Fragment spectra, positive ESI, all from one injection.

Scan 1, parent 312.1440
124.0749 (53) <C7H10NO+>
138.0901 (22) <C8H12NO+>
140.0150 (6)
166.1259 (6)
194.1163 (15) <C11H16NO2+>
212.1280 (100) <C11H18NO3+>
213.1277 (16)
294.1362 (34)
295.1403 (7)
310.1863 (9)
Annotation: Best ion formula, uncertain: C15H22NO6+. Estimated probability 0.87. tR 204 s.

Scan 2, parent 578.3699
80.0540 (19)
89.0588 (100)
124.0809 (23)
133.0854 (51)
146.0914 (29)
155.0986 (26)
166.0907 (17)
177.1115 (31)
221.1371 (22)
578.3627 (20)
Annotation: Fragments with one fitting formula: 146.0914 C5H12N3O2+, 89.0588 C4H9O2+. Possible markers: 89.0588 (polyethylene glycol unit). tR 276 s.

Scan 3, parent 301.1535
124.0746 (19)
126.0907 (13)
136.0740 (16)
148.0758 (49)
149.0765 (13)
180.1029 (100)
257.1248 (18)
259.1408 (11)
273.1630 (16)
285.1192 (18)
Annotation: Best ion formula, uncertain: C17H21N2O3+. This ion alone may not settle the call. tR 220 s.

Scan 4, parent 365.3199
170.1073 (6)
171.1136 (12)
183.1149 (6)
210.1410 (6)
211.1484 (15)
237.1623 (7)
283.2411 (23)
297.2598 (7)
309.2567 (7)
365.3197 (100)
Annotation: The ion is C27H41+. Possibly formed in the source. tR 367 s.

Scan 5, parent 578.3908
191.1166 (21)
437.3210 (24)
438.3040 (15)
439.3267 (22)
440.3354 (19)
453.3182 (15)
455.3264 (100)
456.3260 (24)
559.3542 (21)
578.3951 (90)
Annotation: No confident match or formula. tR 326 s.

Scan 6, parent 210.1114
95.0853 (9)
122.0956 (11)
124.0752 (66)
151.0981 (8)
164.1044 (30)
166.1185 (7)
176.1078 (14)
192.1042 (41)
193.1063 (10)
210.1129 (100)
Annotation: Best ion formula, uncertain: C11H16NO3+. tR 180 s.

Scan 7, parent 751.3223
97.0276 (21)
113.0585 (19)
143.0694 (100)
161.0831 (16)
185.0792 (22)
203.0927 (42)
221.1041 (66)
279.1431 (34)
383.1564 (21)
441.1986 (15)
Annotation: Unknown. tR 153 s.

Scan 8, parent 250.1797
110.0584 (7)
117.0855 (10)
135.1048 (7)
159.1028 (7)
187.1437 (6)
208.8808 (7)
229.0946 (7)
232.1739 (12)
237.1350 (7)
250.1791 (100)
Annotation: Best ion formula, uncertain: C15H24NO2+. tR 190 s.

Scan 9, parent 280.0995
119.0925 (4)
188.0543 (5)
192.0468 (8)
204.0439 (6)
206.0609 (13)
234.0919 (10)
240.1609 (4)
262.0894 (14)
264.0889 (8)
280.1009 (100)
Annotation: Best ion formula, uncertain: C14H18NO3S+. tR 271 s.

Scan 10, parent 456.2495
124.0792 (27)
133.1003 (16) <C10H13+>
180.1027 (50)
271.1436 (100) <C16H19N2O2+>
272.1493 (25)
303.1704 (47) <C17H23N2O3+>
314.1633 (32) <C18H22N2O3+•>
331.1650 (23) <C18H23N2O4+>
357.2752 (15)
438.2387 (60) <C25H32N3O4+ (loss of H2O)>
Annotation: Best ion formula, uncertain: C25H34N3O5+. Estimated probability 0.80. tR 257 s.

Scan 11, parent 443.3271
171.1181 (6)
304.2418 (5)
408.2773 (5)
409.2594 (6)
411.2939 (7)
425.3147 (79) <C27H41N2O2+ (loss of H2O)>
426.3185 (28)
441.3112 (6)
441.3617 (9)
443.3264 (100) <C27H43N2O3+ precursor>
Annotation: C27H43N2O3+; most likely C27H42N2O3 as [M+H]+. No structure assigned. Estimated probability 0.78. tR 320 s.

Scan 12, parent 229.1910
86.0970 (8) <C5H12N+>
128.1055 (23)
145.1329 (66) <C7H17N2O+ (loss of C5H8O)>
146.1344 (8)
164.1048 (5)
187.1824 (11)
192.1054 (5)
210.1109 (7)
211.1727 (5)
229.1895 (100) <C12H25N2O2+ precursor>
Annotation: C12H25N2O2+; most likely C12H24N2O2 as [M+H]+. No structure assigned. Estimated probability 0.88. tR 187 s.
Chance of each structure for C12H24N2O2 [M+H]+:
  CCCCC(=O)NCCCCCNC(C)=O (in silico), p=0.08
  CC(=O)NCCCCCNC(=O)CC(C)C (in silico), p=0.06
  CCC(C)C(=O)NCCCCCNC(C)=O (in silico), p=0.03
  not listed, p=0.83

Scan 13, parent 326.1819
125.0683 (4)
140.0725 (3)
167.1181 (7) <C9H15N2O+>
180.7790 (3)
195.1124 (68) <C10H15N2O2+>
196.1123 (4)
238.1181 (8) <C11H16N3O3+ (loss of C3H8N2O)>
256.1302 (6)
309.1565 (3) <C14H21N4O4+ (loss of NH3)>
326.1824 (100) <C14H24N5O4+ precursor>
Annotation: C14H24N5O4+; most likely C14H23N5O4 as [M+H]+. No structure assigned. Estimated probability 0.71. tR 137 s.
Chance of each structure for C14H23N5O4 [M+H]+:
  NC(=O)CC(NC(=O)C1CCCN1C(=O)C1CCCN1)C(N)=O, p=0.10
  NCCCC1NC(=O)C2CCCN2C(=O)CNC(=O)CNC1=O (in silico), p=0.04
  not listed, p=0.86

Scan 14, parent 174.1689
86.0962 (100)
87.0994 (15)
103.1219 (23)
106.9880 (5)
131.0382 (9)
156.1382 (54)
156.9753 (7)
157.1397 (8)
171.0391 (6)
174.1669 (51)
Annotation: C9H21N2O+; most likely C9H20N2O as [M+H]+. No structure assigned. The selected precursor is its M+1 isotope peak. Estimated probability 0.83. tR 96 s.

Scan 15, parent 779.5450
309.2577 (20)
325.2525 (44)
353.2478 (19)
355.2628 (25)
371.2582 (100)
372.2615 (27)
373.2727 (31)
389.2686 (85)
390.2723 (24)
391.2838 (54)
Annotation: Unassigned. tR 316 s.

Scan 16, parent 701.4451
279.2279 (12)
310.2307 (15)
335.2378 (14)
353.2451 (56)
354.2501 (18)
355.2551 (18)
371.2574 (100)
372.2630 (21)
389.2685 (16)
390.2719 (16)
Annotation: Unknown. tR 321 s.

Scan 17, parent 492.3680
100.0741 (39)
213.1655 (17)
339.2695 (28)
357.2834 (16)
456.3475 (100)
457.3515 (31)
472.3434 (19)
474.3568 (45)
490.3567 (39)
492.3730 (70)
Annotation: Losses from the precursor: H2O to 474.3568, 2 H2O to 456.3475. tR 311 s.

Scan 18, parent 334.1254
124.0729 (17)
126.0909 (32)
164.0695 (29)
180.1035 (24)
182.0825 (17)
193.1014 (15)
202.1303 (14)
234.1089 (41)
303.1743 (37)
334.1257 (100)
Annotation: Best ion formula, uncertain: C15H21NNaO6+. This ion alone may not settle the call. tR 204 s.

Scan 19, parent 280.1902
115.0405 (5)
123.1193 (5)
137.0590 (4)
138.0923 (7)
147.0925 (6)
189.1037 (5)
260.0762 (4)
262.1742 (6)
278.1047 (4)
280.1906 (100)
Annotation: Best ion formula, uncertain: C16H26NO3+. tR 156 s.

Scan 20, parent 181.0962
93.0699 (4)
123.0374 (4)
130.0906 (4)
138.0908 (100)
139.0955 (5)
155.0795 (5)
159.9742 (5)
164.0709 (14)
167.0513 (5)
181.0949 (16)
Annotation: Tentative formulas, best first: C9H13N2O2+ (score 0.56, explains 42%). The first would be C9H12N2O2 as [M+H]+. Under C9H13N2O2+: main product ions: 164.0709 C9H10NO2+, 138.0908 C8H12NO+, 93.0699 C7H9+. Losses from the precursor: HNCO to 138.0908. tR 129 s.

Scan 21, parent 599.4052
164.1092 (23)
192.1019 (100) <C11H14NO2+>
194.1173 (35) <C11H16NO2+>
210.1135 (35)
357.1156 (16)
388.2883 (41) <C27H36N2+•>
390.2973 (87)
596.3600 (17)
597.2802 (15)
599.4022 (65) <C35H55N2O6+ precursor>
Annotation: Best ion formula, uncertain: C35H55N2O6+. Estimated probability 0.57. tR 328 s.

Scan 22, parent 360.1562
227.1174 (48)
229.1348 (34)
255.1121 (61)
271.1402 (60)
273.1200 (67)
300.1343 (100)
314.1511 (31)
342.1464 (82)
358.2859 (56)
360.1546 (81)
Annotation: Losses from the precursor: CH2O2 to 314.1511, C2H4O2 to 300.1343. tR 253 s.

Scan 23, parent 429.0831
311.0611 (6)
313.0769 (3)
331.0689 (4)
332.0721 (3)
333.0867 (10) <C14H16F3N2O2S+ (loss of C3N2O2)>
392.0496 (15)
393.0547 (5)
412.0567 (100) <C17H13F3N3O4S+ (loss of NH3)>
413.0609 (20)
414.0604 (6)
Annotation: Best ion formula, uncertain: C17H16F3N4O4S+. This ion alone may not settle the call. Estimated probability 0.65. tR 284 s.

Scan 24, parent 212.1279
81.0693 (3)
121.0997 (3)
123.1166 (14) <C9H15+ (loss of C2H3NO3)>
130.0647 (3)
138.1266 (3)
140.1075 (13) <C8H14NO+ (loss of C3H4O2)>
166.1223 (99) <C10H16NO+ (loss of CH2O2)>
167.1242 (13)
194.1185 (11)
212.1274 (100) <C11H18NO3+ precursor>
Annotation: C11H18NO3+; most likely C11H17NO3 as [M+H]+. No structure assigned. Class: Carboxylic acids and derivatives. A better scan would help confirm this. Estimated probability 0.92. tR 201 s.

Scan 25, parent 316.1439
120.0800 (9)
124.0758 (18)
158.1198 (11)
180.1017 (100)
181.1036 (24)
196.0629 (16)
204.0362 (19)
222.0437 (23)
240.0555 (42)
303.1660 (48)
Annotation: Fragments with one fitting formula: 124.0758 C7H10NO+, 120.0800 C8H10N+. tR 293 s.

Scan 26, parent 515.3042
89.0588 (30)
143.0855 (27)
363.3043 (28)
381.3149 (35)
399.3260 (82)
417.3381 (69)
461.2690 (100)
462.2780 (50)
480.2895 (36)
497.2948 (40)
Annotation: The ion is C27H47O7S+. tR 272 s.

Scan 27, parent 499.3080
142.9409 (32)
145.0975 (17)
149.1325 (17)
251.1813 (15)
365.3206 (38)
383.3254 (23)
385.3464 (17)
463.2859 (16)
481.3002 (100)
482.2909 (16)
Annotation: Losses from the precursor: 2 H2O to 463.2859. Fragments with one fitting formula: 149.1325 C11H17+. tR 300 s.

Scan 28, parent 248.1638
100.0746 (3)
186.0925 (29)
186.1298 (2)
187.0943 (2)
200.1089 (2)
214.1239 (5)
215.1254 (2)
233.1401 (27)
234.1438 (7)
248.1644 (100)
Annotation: Best ion formula, uncertain: C15H22NO2+. tR 152 s.

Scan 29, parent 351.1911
96.0800 (4) <C6H10N+>
156.1015 (100) <C8H14NO2+>
157.1055 (11)
291.1711 (6) <C16H23N2O3+ (loss of C2H4O2)>
351.1913 (46)
Annotation: Best ion formula, uncertain: C18H27N2O5+. Estimated probability 0.51. tR 148 s.

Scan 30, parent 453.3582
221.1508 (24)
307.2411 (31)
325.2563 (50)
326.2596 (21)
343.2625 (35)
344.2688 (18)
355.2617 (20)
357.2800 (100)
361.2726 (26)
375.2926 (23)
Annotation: Not annotated. tR 263 s.

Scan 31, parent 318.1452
204.1133 (13) <C11H14N3O+>
227.1092 (10)
239.1010 (8) <C11H15N2O4+ (loss of C5H5N)>
244.1440 (8) <C14H18N3O+ (loss of C2H2O3)>
258.1235 (12) <C14H16N3O2+ (loss of C2H4O2)>
272.1399 (100) <C15H18N3O2+ (loss of CH2O2)>
273.1443 (9)
300.1312 (28)
301.1357 (8)
318.1446 (28) <C16H20N3O4+ precursor>
Annotation: C16H20N3O4+; most likely C16H19N3O4 as [M+H]+. No structure assigned. Estimated probability 0.82. tR 171 s.

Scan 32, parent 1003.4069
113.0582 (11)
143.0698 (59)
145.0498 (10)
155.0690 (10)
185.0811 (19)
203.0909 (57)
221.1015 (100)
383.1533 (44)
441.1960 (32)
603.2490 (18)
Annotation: Fragments with one fitting formula: 143.0698 C7H11O3+. tR 136 s.

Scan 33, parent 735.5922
89.0582 (6)
133.0838 (6)
135.1168 (17) <C10H15+>
149.1349 (7)
161.1317 (6) <C12H17+>
195.1379 (6) <C12H19O2+>
323.2735 (12) <C24H35+>
341.2836 (16) <C24H37O+>
359.2941 (100) <C24H39O2+>
360.3001 (21)
Annotation: [M+H]+ of C48H78O5; a weak lead is CC(CCC(=O)OC1CCC2(C)C(CCC3C2CCC2(C)C(C(C)CCC(=O)O)CCC32)C1)C1CCC2C3CCC4CC(O)CCC4(C)C3CCC12C or something close to it. Estimated probability 0.51. tR 382 s.
Chance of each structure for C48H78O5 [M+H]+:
  CC(CCC(=O)OC1CCC2(C)C(CCC3C2CCC2(C)C(C(C)CCC(=O)O)CCC32)C1)C1CCC2C3CCC4CC(O)CCC4(C)C3CCC12C, p=0.25
  CC(CCC(=O)OC(=O)CCC(C)C1CCC2C3CCC4CC(O)CCC4(C)C3CCC12C)C1CCC2C3CCC4CC(O)CCC4(C)C3CCC12C, p=0.04
  not listed, p=0.71

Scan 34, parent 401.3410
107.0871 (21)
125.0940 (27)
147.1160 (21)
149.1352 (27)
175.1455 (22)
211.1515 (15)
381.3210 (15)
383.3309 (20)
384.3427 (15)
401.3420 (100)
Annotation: The ion is C27H45O2+. Much of the strong signal is not assigned to this ion. tR 301 s.

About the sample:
Species: Homo sapiens
Acquired on: maXis impact HD
Extract: 90% ethanol-water
Method: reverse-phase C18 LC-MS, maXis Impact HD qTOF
Material: stool (fecal swab)
Data set: American Gut Phase 1 - Metabolomics
Repository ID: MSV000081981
